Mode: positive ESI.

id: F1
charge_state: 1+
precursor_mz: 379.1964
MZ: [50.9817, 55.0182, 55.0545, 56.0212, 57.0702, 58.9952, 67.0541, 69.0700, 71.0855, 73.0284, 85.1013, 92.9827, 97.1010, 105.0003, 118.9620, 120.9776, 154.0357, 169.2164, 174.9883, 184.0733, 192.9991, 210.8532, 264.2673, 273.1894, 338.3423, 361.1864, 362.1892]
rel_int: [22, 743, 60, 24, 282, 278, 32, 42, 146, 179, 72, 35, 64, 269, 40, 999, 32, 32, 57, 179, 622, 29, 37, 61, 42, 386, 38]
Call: [M+H]+ of C18H34O4S2; probably 3-[(3-dodecoxy-3-oxopropyl)disulfanyl]propanoic acid, CCCCCCCCCCCCOC(=O)CCSSCCC(=O)O or a near isomer. (p = 0.76). Observed at 15.3 min.
Candidates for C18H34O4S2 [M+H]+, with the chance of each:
  3-[(3-dodecoxy-3-oxopropyl)disulfanyl]propanoic acid, CCCCCCCCCCCCOC(=O)CCSSCCC(=O)O 0.76
  other 0.24
Peak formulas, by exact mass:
  55.0182 C3H3O+
  55.0545 C4H7+
  57.0702 C4H9+
  58.9952 C2H3S+
  69.0700 C5H9+
  71.0855 C5H11+
  73.0284 C3H5O2+
  85.1013 C6H13+
  97.1010 C7H13+
  105.0003 C3H5O2S+
  118.9620 C3H3OS2+
  120.9776 C3H5OS2+
  174.9883 C6H7O2S2+
  184.0733 C9H12O4+•
  192.9991 C6H9O3S2+
  361.1864 C18H33O3S2+ (H2O lost)

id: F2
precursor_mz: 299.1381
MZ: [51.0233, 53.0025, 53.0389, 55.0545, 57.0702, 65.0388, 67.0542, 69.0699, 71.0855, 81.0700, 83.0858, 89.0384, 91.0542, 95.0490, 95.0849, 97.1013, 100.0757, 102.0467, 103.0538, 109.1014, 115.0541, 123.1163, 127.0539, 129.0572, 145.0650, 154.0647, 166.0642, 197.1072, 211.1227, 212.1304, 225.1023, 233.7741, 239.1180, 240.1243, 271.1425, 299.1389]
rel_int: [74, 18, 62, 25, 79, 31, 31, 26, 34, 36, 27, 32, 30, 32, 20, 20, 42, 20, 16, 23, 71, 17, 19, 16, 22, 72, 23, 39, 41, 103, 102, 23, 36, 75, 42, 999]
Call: Ion formula probably C17H19N2O3+. (p = 0.54). Observed at 15.3 min.
Peak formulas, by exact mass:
  51.0233 C4H3+
  53.0025 C3HO+
  53.0389 C4H5+
  55.0545 C4H7+
  57.0702 C4H9+
  65.0388 C5H5+
  67.0542 C5H7+
  69.0699 C5H9+
  71.0855 C5H11+
  81.0700 C6H9+
  83.0858 C6H11+
  89.0384 C7H5+
  91.0542 C7H7+
  95.0490 C6H7O+
  95.0849 C7H11+
  97.1013 C7H13+
  100.0757 C5H10NO+
  102.0467 C8H6+•
  103.0538 C8H7+
  109.1014 C8H13+
  115.0541 C9H7+
  123.1163 C9H15+
  127.0539 C10H7+
  129.0572 C9H7N+•
  145.0650 C10H9O+
  154.0647 C11H8N+
  166.0642 C12H8N+
  197.1072 C13H13N2+
  211.1227 C14H15N2+ (C3H4O3 lost)
  212.1304 C14H16N2+•
  225.1023 C14H13N2O+ (C3H6O2 lost)
  239.1180 C15H15N2O+ (C2H4O2 lost)
  299.1389 precursor

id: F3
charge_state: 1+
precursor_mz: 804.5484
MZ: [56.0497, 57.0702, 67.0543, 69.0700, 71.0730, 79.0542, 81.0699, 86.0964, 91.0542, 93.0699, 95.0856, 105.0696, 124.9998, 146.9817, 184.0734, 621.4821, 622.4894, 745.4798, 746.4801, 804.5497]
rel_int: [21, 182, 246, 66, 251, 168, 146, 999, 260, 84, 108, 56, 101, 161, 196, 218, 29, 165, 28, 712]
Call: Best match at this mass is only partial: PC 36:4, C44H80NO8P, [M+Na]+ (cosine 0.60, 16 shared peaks). Fragments with one fitting formula: 105.0696 C8H9+, 95.0856 C7H11+, 93.0699 C7H9+, 91.0542 C7H7+, 86.0964 C5H12N+, 81.0699 C6H9+, 79.0542 C6H7+, 69.0700 C5H9+, 67.0543 C5H7+, 57.0702 C4H9+. Observed at 15.3 min.

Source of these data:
Organism or sample type: Homo sapiens
MS platform: Q Exactive
Run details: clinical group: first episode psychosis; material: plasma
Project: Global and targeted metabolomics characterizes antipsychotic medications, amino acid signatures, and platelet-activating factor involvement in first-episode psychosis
